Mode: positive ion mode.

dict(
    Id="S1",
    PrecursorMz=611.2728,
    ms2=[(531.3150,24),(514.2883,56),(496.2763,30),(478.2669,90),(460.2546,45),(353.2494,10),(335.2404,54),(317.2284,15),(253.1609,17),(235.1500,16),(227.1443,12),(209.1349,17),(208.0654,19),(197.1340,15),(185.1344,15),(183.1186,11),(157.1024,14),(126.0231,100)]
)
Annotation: Ion C26H47N2O10S2+, likely [M+NH4]+ of C26H43NO10S2; structure open. This scan alone may not settle the call. Estimated probability 0.74. Eluted at 4.9 min.
Annotated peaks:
126.0231 C2H8NO3S+
157.1024 C12H13+
208.0654 C7H14NO4S+
496.2763 C23H46NO6S2+
514.2883 C26H44NO7S+ loss of H3NO3S
531.3150 C26H47N2O7S+ loss of SO3

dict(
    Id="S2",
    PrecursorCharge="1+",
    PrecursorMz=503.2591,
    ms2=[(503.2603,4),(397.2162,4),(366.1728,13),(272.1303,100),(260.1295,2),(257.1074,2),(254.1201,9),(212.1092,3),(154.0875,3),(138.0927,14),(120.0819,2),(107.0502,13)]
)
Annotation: Best ion formula, uncertain: C30H35N2O5+. Estimated probability 0.64. Eluted at 4.9 min.
Annotated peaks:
107.0502 C7H7O+
138.0927 C8H12NO+
254.1201 C16H16NO2+
272.1303 C16H18NO3+
366.1728 C22H24NO4+
503.2603 precursor

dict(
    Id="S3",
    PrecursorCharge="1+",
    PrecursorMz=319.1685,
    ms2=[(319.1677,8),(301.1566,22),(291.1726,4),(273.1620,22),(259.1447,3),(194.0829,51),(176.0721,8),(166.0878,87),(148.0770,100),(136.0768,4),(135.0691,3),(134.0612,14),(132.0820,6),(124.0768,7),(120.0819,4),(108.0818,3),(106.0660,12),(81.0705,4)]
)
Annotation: Ion C17H23N2O4+, likely [M+H]+ of C17H22N2O4; structure open. This scan alone may not settle the call. Estimated probability 0.75. Eluted at 4.9 min.
Annotated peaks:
106.0660 C7H8N+
124.0768 C7H10NO+
132.0820 C9H10N+
134.0612 C8H8NO+
136.0768 C8H10NO+
148.0770 C9H10NO+
166.0878 C9H12NO2+
176.0721 C10H10NO2+
194.0829 C10H12NO3+
273.1620 C16H21N2O2+ loss of CH2O2
301.1566 C17H21N2O3+ loss of H2O
319.1677 precursor

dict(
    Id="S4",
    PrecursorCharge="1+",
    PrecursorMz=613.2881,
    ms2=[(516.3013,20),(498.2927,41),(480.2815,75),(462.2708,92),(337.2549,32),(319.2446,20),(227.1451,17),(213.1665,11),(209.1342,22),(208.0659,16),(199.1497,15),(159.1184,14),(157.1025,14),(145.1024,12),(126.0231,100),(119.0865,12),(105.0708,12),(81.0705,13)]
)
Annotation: Tentatively 3-Sulfocholyltaurine, CC(CCC(=O)NCCS(=O)(=O)O)C1CCC2C3C(O)CC4CC(OS(=O)(=O)O)CCC4(C)C3CC(O)C12C or a related isomer (C26H45NO10S2, [M+NH4]+). Class: Steroids and steroid derivatives. Estimated probability 0.52. Eluted at 4.9 min.
Possible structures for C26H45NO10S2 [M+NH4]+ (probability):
26% 3-Sulfocholyltaurine, CC(CCC(=O)NCCS(=O)(=O)O)C1CCC2C3C(O)CC4CC(OS(=O)(=O)O)CCC4(C)C3CC(O)C12C
16% CC(CCC(=O)NCCS(=O)(=O)O)C1CCC2C3C(OS(=O)(=O)O)CC4CC(O)CCC4(C)C3CC(O)C12C
58% other
Annotated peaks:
81.0705 C6H9+
105.0708 C8H9+
119.0865 C9H11+
126.0231 C2H8NO3S+
145.1024 C11H13+
157.1025 C12H13+
159.1184 C12H15+
208.0659 C7H14NO4S+
498.2927 C23H48NO6S2+
516.3013 C26H46NO7S+ loss of H3NO3S

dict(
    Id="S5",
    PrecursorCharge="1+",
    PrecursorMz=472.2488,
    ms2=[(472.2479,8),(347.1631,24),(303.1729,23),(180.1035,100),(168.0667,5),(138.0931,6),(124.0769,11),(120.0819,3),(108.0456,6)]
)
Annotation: Best ion formula, uncertain: C25H34N3O6+. This scan alone may not settle the call. Estimated probability 0.53. Eluted at 5.0 min.
Annotated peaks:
108.0456 C6H6NO+
124.0769 C7H10NO+
138.0931 C8H12NO+
168.0667 C8H10NO3+
180.1035 C10H14NO2+
472.2479 precursor

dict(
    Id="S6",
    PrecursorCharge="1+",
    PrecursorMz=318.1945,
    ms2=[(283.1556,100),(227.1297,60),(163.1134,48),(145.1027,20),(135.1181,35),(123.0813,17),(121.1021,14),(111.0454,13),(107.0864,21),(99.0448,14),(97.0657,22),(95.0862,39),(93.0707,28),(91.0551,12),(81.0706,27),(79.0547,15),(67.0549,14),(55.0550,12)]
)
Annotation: Ion C15H28NO6+, likely [M+NH4]+ of C15H24O6; structure open. This scan alone may not settle the call. Estimated probability 0.74. Eluted at 5.0 min.
Annotated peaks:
55.0550 C4H7+
67.0549 C5H7+
79.0547 C6H7+
81.0706 C6H9+
91.0551 C7H7+
93.0707 C7H9+
95.0862 C7H11+
97.0657 C6H9O+
99.0448 C5H7O2+
107.0864 C8H11+
111.0454 C6H7O2+
121.1021 C9H13+
123.0813 C8H11O+
135.1181 C10H15+
145.1027 C11H13+
163.1134 C11H15O+
227.1297 C12H19O4+ loss of C3H9NO2
283.1556 C15H23O5+ loss of H2O + NH3

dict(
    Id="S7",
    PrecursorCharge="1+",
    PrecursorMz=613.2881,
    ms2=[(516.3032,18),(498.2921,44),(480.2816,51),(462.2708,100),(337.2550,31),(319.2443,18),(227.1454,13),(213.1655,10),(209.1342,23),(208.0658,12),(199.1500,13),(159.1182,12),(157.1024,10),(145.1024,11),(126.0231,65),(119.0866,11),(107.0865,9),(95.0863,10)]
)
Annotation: Tentatively 3-Sulfocholyltaurine, CC(CCC(=O)NCCS(=O)(=O)O)C1CCC2C3C(O)CC4CC(OS(=O)(=O)O)CCC4(C)C3CC(O)C12C or a related isomer (C26H45NO10S2, [M+NH4]+). Class: Steroids and steroid derivatives. Estimated probability 0.52. Eluted at 5.0 min.
Possible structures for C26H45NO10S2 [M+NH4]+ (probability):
26% 3-Sulfocholyltaurine, CC(CCC(=O)NCCS(=O)(=O)O)C1CCC2C3C(O)CC4CC(OS(=O)(=O)O)CCC4(C)C3CC(O)C12C
16% CC(CCC(=O)NCCS(=O)(=O)O)C1CCC2C3C(OS(=O)(=O)O)CC4CC(O)CCC4(C)C3CC(O)C12C
58% other
Annotated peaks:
95.0863 C7H11+
107.0865 C8H11+
119.0866 C9H11+
126.0231 C2H8NO3S+
145.1024 C11H13+
157.1024 C12H13+
159.1182 C12H15+
208.0658 C7H14NO4S+
498.2921 C23H48NO6S2+
516.3032 C26H46NO7S+ loss of H3NO3S

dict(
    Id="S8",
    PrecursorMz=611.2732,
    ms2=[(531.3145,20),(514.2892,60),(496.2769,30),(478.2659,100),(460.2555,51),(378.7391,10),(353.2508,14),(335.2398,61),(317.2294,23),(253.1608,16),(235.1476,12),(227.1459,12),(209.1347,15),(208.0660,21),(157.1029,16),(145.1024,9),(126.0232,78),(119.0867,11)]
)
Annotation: Ion C26H47N2O10S2+, likely [M+NH4]+ of C26H43NO10S2; structure open. This scan alone may not settle the call. Estimated probability 0.71. Eluted at 5.0 min.
Annotated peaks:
119.0867 C9H11+
126.0232 C2H8NO3S+
145.1024 C11H13+
157.1029 C12H13+
208.0660 C7H14NO4S+
496.2769 C23H46NO6S2+
531.3145 C26H47N2O7S+ loss of SO3

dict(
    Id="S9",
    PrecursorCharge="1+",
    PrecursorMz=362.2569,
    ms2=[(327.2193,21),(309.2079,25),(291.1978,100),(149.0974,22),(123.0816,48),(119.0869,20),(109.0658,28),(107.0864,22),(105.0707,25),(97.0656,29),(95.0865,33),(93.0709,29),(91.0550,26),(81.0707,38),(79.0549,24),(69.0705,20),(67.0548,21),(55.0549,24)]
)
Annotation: Ion C18H36NO6+, likely [M+NH4]+ of C18H32O6; structure open. This scan alone may not settle the call. Estimated probability 0.91. Eluted at 5.0 min.
Possible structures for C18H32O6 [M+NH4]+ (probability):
11% delta14-10-PhytoF, CCC(O)C=CC1OC(C(O)CCCCCCCC(=O)O)CC1O
6% delta14-9-PhytoF, CCC(O)C=CC(O)C1CC(O)C(CCCCCCCC(=O)O)O1
5% FA 18:2+4O, CCC(O)C1CC(O)C(C=CC(O)CCCCCCCC(=O)O)O1
4% delta10-13-PhytoF, CCC1OC(C(O)C=CC(O)CCCCCCCC(=O)O)CC1O
74% other
Annotated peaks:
55.0549 C4H7+
67.0548 C5H7+
69.0705 C5H9+
79.0549 C6H7+
81.0707 C6H9+
91.0550 C7H7+
93.0709 C7H9+
95.0865 C7H11+
97.0656 C6H9O+
105.0707 C8H9+
107.0864 C8H11+
109.0658 C7H9O+
119.0869 C9H11+
123.0816 C8H11O+
149.0974 C10H13O+
291.1978 C18H27O3+ loss of H9NO3
309.2079 C18H29O4+ loss of 2 H2O + NH3
327.2193 C18H31O5+ loss of H2O + NH3

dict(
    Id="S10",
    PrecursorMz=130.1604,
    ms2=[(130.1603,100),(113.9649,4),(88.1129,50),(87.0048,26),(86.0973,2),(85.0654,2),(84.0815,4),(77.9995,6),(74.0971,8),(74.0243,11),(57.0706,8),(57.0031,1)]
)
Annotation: Best ion formula, uncertain: C8H20N+. This scan alone may not settle the call. Estimated probability 0.78. Eluted at 5.1 min.
Annotated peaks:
57.0706 C4H9+ loss of C4H11N
74.0971 C4H12N+ loss of C4H8
88.1129 C5H14N+ loss of C3H6
130.1603 precursor

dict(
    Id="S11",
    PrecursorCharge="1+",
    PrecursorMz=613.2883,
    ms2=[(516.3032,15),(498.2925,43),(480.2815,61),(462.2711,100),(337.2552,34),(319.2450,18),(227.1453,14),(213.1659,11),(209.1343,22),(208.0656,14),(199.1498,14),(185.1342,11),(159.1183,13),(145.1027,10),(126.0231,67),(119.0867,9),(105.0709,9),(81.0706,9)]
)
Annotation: Tentatively 3-Sulfocholyltaurine, CC(CCC(=O)NCCS(=O)(=O)O)C1CCC2C3C(O)CC4CC(OS(=O)(=O)O)CCC4(C)C3CC(O)C12C or a related isomer (C26H45NO10S2, [M+NH4]+). Class: Steroids and steroid derivatives. Estimated probability 0.52. Eluted at 5.1 min.
Possible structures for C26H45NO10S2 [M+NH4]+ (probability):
26% 3-Sulfocholyltaurine, CC(CCC(=O)NCCS(=O)(=O)O)C1CCC2C3C(O)CC4CC(OS(=O)(=O)O)CCC4(C)C3CC(O)C12C
16% CC(CCC(=O)NCCS(=O)(=O)O)C1CCC2C3C(OS(=O)(=O)O)CC4CC(O)CCC4(C)C3CC(O)C12C
58% other
Annotated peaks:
81.0706 C6H9+
105.0709 C8H9+
119.0867 C9H11+
126.0231 C2H8NO3S+
145.1027 C11H13+
159.1183 C12H15+
208.0656 C7H14NO4S+
498.2925 C23H48NO6S2+
516.3032 C26H46NO7S+ loss of H3NO3S

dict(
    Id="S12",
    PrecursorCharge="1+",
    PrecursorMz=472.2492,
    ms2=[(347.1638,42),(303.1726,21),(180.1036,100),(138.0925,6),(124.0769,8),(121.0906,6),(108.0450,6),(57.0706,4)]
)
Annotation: Best ion formula, uncertain: C25H34N3O6+. This scan alone may not settle the call. Estimated probability 0.67. Eluted at 5.1 min.
Annotated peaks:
108.0450 C6H6NO+
124.0769 C7H10NO+
138.0925 C8H12NO+
180.1036 C10H14NO2+

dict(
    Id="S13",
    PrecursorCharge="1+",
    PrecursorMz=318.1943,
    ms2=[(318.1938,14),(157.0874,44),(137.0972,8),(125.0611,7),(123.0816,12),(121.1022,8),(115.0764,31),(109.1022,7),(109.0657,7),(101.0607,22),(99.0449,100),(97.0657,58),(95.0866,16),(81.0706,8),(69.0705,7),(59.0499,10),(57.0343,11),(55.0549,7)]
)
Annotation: Ion C15H28NO6+, likely [M+NH4]+ of C15H24O6; structure open. This scan alone may not settle the call. Estimated probability 0.71. Eluted at 5.1 min.
Annotated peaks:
55.0549 C4H7+
57.0343 C3H5O+
59.0499 C3H7O+
69.0705 C5H9+
81.0706 C6H9+
95.0866 C7H11+
97.0657 C6H9O+
99.0449 C5H7O2+
101.0607 C5H9O2+
109.0657 C7H9O+
109.1022 C8H13+
115.0764 C6H11O2+
121.1022 C9H13+
123.0816 C8H11O+
125.0611 C7H9O2+
137.0972 C9H13O+
157.0874 C8H13O3+
318.1938 precursor

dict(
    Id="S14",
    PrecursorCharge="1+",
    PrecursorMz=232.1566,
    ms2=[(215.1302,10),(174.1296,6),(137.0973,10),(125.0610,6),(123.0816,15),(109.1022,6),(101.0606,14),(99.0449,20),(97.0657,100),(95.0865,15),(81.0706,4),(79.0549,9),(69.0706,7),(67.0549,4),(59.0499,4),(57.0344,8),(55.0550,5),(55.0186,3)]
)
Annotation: Best ion formula, uncertain: C11H22NO4+. This scan alone may not settle the call. Estimated probability 0.50. Eluted at 5.1 min.
Annotated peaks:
55.0550 C4H7+
57.0344 C3H5O+
67.0549 C5H7+
69.0706 C5H9+
79.0549 C6H7+
81.0706 C6H9+
95.0865 C7H11+
97.0657 C6H9O+
99.0449 C5H7O2+
101.0606 C5H9O2+
109.1022 C8H13+
123.0816 C8H11O+
125.0610 C7H9O2+
137.0973 C9H13O+ loss of C2H9NO3
215.1302 C11H19O4+ loss of NH3

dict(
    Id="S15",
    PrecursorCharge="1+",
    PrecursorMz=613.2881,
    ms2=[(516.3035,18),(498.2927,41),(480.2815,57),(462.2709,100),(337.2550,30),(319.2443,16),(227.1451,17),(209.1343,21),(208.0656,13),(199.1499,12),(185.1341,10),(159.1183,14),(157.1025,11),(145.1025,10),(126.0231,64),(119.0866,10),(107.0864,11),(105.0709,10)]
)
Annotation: Tentatively 3-Sulfocholyltaurine, CC(CCC(=O)NCCS(=O)(=O)O)C1CCC2C3C(O)CC4CC(OS(=O)(=O)O)CCC4(C)C3CC(O)C12C or a related isomer (C26H45NO10S2, [M+NH4]+). Class: Steroids and steroid derivatives. Estimated probability 0.52. Eluted at 5.1 min.
Possible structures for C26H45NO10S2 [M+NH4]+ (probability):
26% 3-Sulfocholyltaurine, CC(CCC(=O)NCCS(=O)(=O)O)C1CCC2C3C(O)CC4CC(OS(=O)(=O)O)CCC4(C)C3CC(O)C12C
16% CC(CCC(=O)NCCS(=O)(=O)O)C1CCC2C3C(OS(=O)(=O)O)CC4CC(O)CCC4(C)C3CC(O)C12C
58% other
Annotated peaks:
105.0709 C8H9+
107.0864 C8H11+
119.0866 C9H11+
126.0231 C2H8NO3S+
145.1025 C11H13+
157.1025 C12H13+
159.1183 C12H15+
208.0656 C7H14NO4S+
498.2927 C23H48NO6S2+
516.3035 C26H46NO7S+ loss of H3NO3S

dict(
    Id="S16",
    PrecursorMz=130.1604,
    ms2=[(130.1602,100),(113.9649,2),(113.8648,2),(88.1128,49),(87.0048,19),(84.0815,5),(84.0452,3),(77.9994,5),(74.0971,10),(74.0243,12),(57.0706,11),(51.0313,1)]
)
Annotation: Best ion formula, uncertain: C8H20N+. Class: Organonitrogen compounds. This scan alone may not settle the call. Estimated probability 0.89. Eluted at 5.1 min.
Annotated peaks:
57.0706 C4H9+ loss of C4H11N
74.0971 C4H12N+ loss of C4H8
88.1128 C5H14N+ loss of C3H6
130.1602 precursor

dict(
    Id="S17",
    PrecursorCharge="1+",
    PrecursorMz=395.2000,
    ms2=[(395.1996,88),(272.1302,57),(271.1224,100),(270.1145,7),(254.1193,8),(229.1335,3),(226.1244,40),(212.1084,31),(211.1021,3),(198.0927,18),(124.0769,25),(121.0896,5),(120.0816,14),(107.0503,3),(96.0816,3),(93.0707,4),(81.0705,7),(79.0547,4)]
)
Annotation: Best ion formula, uncertain: C23H27N2O4+. This scan alone may not settle the call. Estimated probability 0.76. Eluted at 5.1 min.
Annotated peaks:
81.0705 C6H9+
93.0707 C7H9+
120.0816 C8H10N+
124.0769 C7H10NO+
198.0927 C13H12NO+
212.1084 C14H14NO+
226.1244 C15H16NO+
254.1193 C16H16NO2+
270.1145 C16H16NO3+
272.1302 C16H18NO3+
395.1996 precursor

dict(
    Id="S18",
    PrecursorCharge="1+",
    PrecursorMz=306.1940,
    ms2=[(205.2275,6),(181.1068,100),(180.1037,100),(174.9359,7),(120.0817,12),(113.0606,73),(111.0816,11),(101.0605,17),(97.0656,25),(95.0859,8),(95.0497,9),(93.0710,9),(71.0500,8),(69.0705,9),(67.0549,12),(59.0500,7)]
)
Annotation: Best ion formula, uncertain: C14H28NO6+. This scan alone may not settle the call. Estimated probability 0.63. Eluted at 5.2 min.
Annotated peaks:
59.0500 C3H7O+
67.0549 C5H7+
69.0705 C5H9+
71.0500 C4H7O+
93.0710 C7H9+
95.0497 C6H7O+
95.0859 C7H11+
97.0656 C6H9O+
101.0605 C5H9O2+
111.0816 C7H11O+
113.0606 C6H9O2+
181.1068 C7H17O5+

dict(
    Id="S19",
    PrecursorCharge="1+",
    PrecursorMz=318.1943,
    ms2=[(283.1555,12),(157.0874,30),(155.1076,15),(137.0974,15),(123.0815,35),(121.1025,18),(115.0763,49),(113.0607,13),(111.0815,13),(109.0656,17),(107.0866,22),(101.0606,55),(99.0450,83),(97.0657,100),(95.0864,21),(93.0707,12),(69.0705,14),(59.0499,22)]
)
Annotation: Ion C15H28NO6+, likely [M+NH4]+ of C15H24O6; structure open. This scan alone may not settle the call. Estimated probability 0.74. Eluted at 5.2 min.
Annotated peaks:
59.0499 C3H7O+
69.0705 C5H9+
93.0707 C7H9+
95.0864 C7H11+
97.0657 C6H9O+
99.0450 C5H7O2+
101.0606 C5H9O2+
107.0866 C8H11+
109.0656 C7H9O+
111.0815 C7H11O+
113.0607 C6H9O2+
115.0763 C6H11O2+
121.1025 C9H13+
123.0815 C8H11O+
137.0974 C9H13O+
155.1076 C9H15O2+
157.0874 C8H13O3+
283.1555 C15H23O5+ loss of H2O + NH3

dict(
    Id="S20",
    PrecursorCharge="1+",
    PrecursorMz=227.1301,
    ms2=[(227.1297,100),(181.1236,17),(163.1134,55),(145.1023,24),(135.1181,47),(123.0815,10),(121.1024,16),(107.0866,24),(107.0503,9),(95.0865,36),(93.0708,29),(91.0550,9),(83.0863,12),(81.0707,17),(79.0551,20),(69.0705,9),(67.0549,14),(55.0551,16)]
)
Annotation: Ion C12H19O4+, likely [M+H]+ of C12H18O4; structure open. This scan alone may not settle the call. Estimated probability 0.78. Eluted at 5.2 min.
Annotated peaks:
55.0551 C4H7+
67.0549 C5H7+
69.0705 C5H9+
79.0551 C6H7+
81.0707 C6H9+
83.0863 C6H11+
91.0550 C7H7+
93.0708 C7H9+
95.0865 C7H11+
107.0503 C7H7O+
107.0866 C8H11+
121.1024 C9H13+
123.0815 C8H11O+
135.1181 C10H15+ loss of C2H4O4
145.1023 C11H13+ loss of CH6O4
163.1134 C11H15O+ loss of CH2O2 + H2O
181.1236 C11H17O2+ loss of CH2O2
227.1297 precursor

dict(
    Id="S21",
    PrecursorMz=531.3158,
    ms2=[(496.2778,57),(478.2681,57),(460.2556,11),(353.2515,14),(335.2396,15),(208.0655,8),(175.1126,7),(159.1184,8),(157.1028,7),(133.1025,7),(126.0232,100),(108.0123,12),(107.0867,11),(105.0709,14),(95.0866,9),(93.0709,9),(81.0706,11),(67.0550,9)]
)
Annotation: Ion C26H47N2O7S+, likely [M+NH4]+ of C26H43NO7S; structure open. Class: Steroids and steroid derivatives. This scan alone may not settle the call. Estimated probability 0.87. Eluted at 5.2 min.
Possible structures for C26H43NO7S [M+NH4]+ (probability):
11% CC(CCC(=O)NCCS(=O)(=O)O)C1CCC2C3C(=O)C(O)C4CC(O)CCC4(C)C3CCC12C (in silico)
11% 7-oxo-taurodeoxycholate, CC(CCC(=O)NCCS(=O)(=O)O)C1CCC2C3C(=O)CC4CC(O)CCC4(C)C3CC(O)C12C
78% other
Annotated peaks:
67.0550 C5H7+
81.0706 C6H9+
93.0709 C7H9+
95.0866 C7H11+
105.0709 C8H9+
107.0867 C8H11+
108.0123 C2H6NO2S+
126.0232 C2H8NO3S+
133.1025 C10H13+
157.1028 C12H13+
159.1184 C12H15+
175.1126 C12H15O+
208.0655 C7H14NO4S+
460.2556 C26H38NO4S+ loss of H9NO3
478.2681 C26H40NO5S+ loss of 2 H2O + NH3
496.2778 C26H42NO6S+ loss of H2O + NH3

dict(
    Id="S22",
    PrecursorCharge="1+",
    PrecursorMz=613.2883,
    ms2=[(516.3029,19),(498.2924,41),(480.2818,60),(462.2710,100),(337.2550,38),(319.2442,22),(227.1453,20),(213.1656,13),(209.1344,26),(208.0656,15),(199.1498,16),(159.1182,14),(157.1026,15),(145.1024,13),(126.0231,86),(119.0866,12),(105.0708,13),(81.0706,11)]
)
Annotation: Tentatively 3-Sulfocholyltaurine, CC(CCC(=O)NCCS(=O)(=O)O)C1CCC2C3C(O)CC4CC(OS(=O)(=O)O)CCC4(C)C3CC(O)C12C or a related isomer (C26H45NO10S2, [M+NH4]+). Class: Steroids and steroid derivatives. Estimated probability 0.52. Eluted at 5.3 min.
Possible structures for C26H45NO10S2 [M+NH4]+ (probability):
26% 3-Sulfocholyltaurine, CC(CCC(=O)NCCS(=O)(=O)O)C1CCC2C3C(O)CC4CC(OS(=O)(=O)O)CCC4(C)C3CC(O)C12C
16% CC(CCC(=O)NCCS(=O)(=O)O)C1CCC2C3C(OS(=O)(=O)O)CC4CC(O)CCC4(C)C3CC(O)C12C
58% other
Annotated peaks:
81.0706 C6H9+
105.0708 C8H9+
119.0866 C9H11+
126.0231 C2H8NO3S+
145.1024 C11H13+
157.1026 C12H13+
159.1182 C12H15+
208.0656 C7H14NO4S+
498.2924 C23H48NO6S2+
516.3029 C26H46NO7S+ loss of H3NO3S

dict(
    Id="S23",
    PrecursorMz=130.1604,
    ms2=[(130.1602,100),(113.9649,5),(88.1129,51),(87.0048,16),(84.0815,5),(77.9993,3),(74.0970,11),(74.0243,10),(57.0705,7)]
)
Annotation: Best ion formula, uncertain: C8H20N+. This scan alone may not settle the call. Estimated probability 0.70. Eluted at 5.3 min.
Annotated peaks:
57.0705 C4H9+ loss of C4H11N
74.0970 C4H12N+ loss of C4H8
88.1129 C5H14N+ loss of C3H6
130.1602 precursor

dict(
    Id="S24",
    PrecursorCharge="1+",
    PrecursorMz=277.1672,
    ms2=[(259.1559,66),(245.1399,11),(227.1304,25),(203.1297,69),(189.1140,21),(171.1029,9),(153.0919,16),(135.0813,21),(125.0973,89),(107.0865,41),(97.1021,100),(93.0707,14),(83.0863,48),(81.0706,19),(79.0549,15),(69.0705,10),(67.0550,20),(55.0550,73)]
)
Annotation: Best ion formula, uncertain: C13H25O6+. Another ion of the same compound would help confirm this. Estimated probability 0.61. Eluted at 5.3 min.
Annotated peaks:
55.0550 C4H7+
67.0550 C5H7+
69.0705 C5H9+
79.0549 C6H7+
81.0706 C6H9+
83.0863 C6H11+
93.0707 C7H9+
97.1021 C7H13+
107.0865 C8H11+
125.0973 C8H13O+
135.0813 C9H11O+
171.1029 C9H15O3+
189.1140 C9H17O4+ loss of C4H8O2
203.1297 C10H19O4+ loss of C3H6O2
227.1304 C12H19O4+ loss of CH6O2
245.1399 C12H21O5+ loss of CH4O
259.1559 C13H23O5+ loss of H2O

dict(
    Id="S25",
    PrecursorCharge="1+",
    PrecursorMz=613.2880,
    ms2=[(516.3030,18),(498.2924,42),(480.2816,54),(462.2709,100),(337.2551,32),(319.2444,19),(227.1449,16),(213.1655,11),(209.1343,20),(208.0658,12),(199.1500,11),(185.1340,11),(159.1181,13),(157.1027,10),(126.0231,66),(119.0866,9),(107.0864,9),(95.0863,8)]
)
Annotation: Tentatively 3-Sulfocholyltaurine, CC(CCC(=O)NCCS(=O)(=O)O)C1CCC2C3C(O)CC4CC(OS(=O)(=O)O)CCC4(C)C3CC(O)C12C or a related isomer (C26H45NO10S2, [M+NH4]+). Class: Steroids and steroid derivatives. Estimated probability 0.52. Eluted at 5.3 min.
Possible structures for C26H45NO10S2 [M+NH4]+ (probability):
26% 3-Sulfocholyltaurine, CC(CCC(=O)NCCS(=O)(=O)O)C1CCC2C3C(O)CC4CC(OS(=O)(=O)O)CCC4(C)C3CC(O)C12C
16% CC(CCC(=O)NCCS(=O)(=O)O)C1CCC2C3C(OS(=O)(=O)O)CC4CC(O)CCC4(C)C3CC(O)C12C
58% other
Annotated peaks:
95.0863 C7H11+
107.0864 C8H11+
119.0866 C9H11+
126.0231 C2H8NO3S+
157.1027 C12H13+
159.1181 C12H15+
208.0658 C7H14NO4S+
498.2924 C23H48NO6S2+
516.3030 C26H46NO7S+ loss of H3NO3S

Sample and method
Organism or sample type: Mus musculus
MS platform: Q Exactive
Study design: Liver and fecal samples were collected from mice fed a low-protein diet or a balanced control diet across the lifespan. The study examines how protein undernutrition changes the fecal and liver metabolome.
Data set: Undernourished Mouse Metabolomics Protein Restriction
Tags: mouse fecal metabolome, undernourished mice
